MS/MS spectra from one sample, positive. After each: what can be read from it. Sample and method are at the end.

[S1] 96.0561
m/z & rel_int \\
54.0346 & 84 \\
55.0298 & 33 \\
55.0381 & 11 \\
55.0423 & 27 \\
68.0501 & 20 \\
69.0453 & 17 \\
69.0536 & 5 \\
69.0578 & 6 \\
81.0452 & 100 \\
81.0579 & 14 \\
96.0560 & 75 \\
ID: Ion formula probably C4H6N3+. (p = 0.70). Eluted at 10.5 min.
Peak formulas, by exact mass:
- m/z 54.0346 C3H4N+ (loss of CH2N2)
- m/z 55.0298 C2H3N2+ (loss of C2H3N)
- m/z 69.0453 C3H5N2+ (loss of HCN)
- m/z 96.0560 precursor
Possible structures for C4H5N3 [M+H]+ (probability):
- 2-aminopyrimidine, Nc1ncccn1, p=14%
- other, p=86%

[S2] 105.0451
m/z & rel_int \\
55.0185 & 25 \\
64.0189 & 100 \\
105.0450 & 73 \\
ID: Ion formula probably C6H5N2+. This scan alone may not settle the call. (p = 0.89). Eluted at 10.5 min.
Peak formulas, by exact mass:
- m/z 64.0189 C4H2N+ (loss of C2H3N)
- m/z 105.0450 precursor

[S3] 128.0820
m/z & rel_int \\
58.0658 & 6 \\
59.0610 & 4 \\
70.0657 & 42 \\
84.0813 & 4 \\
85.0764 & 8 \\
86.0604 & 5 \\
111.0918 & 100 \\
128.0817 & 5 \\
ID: Ion formula probably C5H10N3O+. Some main peaks are unassigned, so the spectrum may be mixed. Eluted at 10.5 min.

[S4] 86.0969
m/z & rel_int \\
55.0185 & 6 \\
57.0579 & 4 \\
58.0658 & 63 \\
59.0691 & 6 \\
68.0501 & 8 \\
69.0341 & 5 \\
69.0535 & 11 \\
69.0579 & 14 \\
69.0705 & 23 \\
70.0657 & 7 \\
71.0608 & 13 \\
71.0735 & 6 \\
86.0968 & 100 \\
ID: C5H12N+; most likely C5H11N as [M+H]+. No structure assigned. Likely class: Organonitrogen compounds. (p = 0.78). Eluted at 10.5 min.
Peak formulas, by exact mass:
- m/z 58.0658 C3H8N+ (loss of C2H4)
- m/z 69.0705 C5H9+ (loss of NH3)
- m/z 70.0657 C4H8N+ (loss of CH4)
- m/z 86.0968 precursor

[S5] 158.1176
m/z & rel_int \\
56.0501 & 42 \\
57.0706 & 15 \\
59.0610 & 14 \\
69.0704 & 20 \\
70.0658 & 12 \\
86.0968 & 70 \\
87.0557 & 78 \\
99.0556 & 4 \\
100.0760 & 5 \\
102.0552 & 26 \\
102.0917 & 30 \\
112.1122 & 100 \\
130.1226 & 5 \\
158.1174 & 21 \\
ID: C8H16NO2+; most likely C8H15NO2 as [M+H]+. No structure assigned. (p = 0.86). Eluted at 10.6 min.
Peak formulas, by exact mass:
- m/z 56.0501 C3H6N+ (loss of C5H10O2)
- m/z 57.0706 C4H9+ (loss of C4H7NO2)
- m/z 69.0704 C5H9+ (loss of C3H7NO2)
- m/z 70.0658 C4H8N+ (loss of C4H8O2)
- m/z 86.0968 C5H12N+ (loss of C3H4O2)
- m/z 100.0760 C5H10NO+ (loss of C3H6O)
- m/z 102.0552 C4H8NO2+ (loss of C4H8)
- m/z 102.0917 C5H12NO+ (loss of C3H4O)
- m/z 112.1122 C7H14N+ (loss of CH2O2)
- m/z 130.1226 C7H16NO+ (loss of CO)
- m/z 158.1174 precursor
Possible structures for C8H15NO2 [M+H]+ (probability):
- 2-(ethenylamino)-4-methylpentanoic acid, C=CNC(CC(C)C)C(=O)O, p=13%
- 2-methyl-4-(2-methylpropyl)-1,3-oxazolidin-5-one, CC(C)CC1NC(C)OC1=O, p=4%
- other, p=83%

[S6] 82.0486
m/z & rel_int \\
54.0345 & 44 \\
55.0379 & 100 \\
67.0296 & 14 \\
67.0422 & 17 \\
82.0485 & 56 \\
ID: Mass differences fit HCN to 55.0379. Eluted at 10.6 min.

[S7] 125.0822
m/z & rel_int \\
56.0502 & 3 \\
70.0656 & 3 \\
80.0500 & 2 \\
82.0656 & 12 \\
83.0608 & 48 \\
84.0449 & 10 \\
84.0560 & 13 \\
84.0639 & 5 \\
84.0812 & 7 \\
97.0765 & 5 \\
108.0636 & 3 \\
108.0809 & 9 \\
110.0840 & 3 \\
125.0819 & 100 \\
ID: By mass alone: 108.0809 C7H10N+, 97.0765 C5H9N2+, 84.0812 C5H10N+, 84.0449 C4H6NO+, 83.0608 C4H7N2+, 82.0656 C5H8N+, 70.0656 C4H8N+, 56.0502 C3H6N+. Ranked ion formulas (unconfirmed): C5H9N4+ (59% of fragment height). Eluted at 10.6 min.

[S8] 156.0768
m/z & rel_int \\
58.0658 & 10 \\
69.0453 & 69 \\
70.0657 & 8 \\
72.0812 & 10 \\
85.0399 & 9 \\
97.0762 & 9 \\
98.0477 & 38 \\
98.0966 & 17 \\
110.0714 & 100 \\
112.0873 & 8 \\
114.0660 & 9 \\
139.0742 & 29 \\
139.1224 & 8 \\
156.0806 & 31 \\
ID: [M+H]+ of C6H9N3O2, probably histidine, NC(Cc1c[nH]cn1)C(=O)O. (p = 0.76). Eluted at 10.6 min.
Peak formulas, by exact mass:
- m/z 58.0658 C3H8N+ (loss of C3H2N2O2)
- m/z 69.0453 C3H5N2+ (loss of C3H5NO2)
- m/z 70.0657 C4H8N+ (loss of C2H2N2O2)
- m/z 72.0812 C4H10N+ (loss of C2N2O2)
- m/z 85.0399 C3H5N2O+ (loss of C3H5NO)
- m/z 97.0762 C5H9N2+ (loss of CHNO2)
- m/z 110.0714 C5H8N3+ histidine immonium
- m/z 112.0873 C5H10N3+ (loss of CO2)
- m/z 114.0660 C4H8N3O+ (loss of C2H2O)
- m/z 139.0742 C6H9N3O+•
Possible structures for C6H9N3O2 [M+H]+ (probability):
- histidine, NC(Cc1c[nH]cn1)C(=O)O, p=76%
- other, p=24%

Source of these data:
Acquired on: Q Exactive Plus
Preparation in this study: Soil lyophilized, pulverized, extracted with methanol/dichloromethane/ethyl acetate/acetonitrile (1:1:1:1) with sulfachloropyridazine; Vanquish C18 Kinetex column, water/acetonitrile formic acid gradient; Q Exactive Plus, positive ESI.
Sample metadata: state: PA; setting: city: Etters; material: backyard soil; extract: methanol/dichloromethane/ethyl acetate/acetonitrile 1:1:1:1; method: C18 reverse phase, positive mode, Q Exactive Plus
Title: Universtiy of Oklahoma USA soils 2019
Keywords: soil, citizen science
